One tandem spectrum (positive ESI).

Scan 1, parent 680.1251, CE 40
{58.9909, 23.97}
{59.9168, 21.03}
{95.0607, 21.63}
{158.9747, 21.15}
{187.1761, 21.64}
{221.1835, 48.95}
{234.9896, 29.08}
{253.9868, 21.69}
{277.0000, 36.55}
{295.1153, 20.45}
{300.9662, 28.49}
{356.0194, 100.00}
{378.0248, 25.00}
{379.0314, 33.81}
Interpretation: Precursor loses C12H20O10 to 356.0194. By mass alone: 95.0607 C5H7N2+. No formula scored well. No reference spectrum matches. RT = 4.7 min

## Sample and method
Sample origin: Triticum aestivum
MS platform: Thermo Q Exactive HF-X Orbitrap
Strain: Zhoumai 22
Method: positive polarity, C18
Extract: 80% methanol
Material: grain
This injection: sample source: wheat grains; cultivar: ZM22
Data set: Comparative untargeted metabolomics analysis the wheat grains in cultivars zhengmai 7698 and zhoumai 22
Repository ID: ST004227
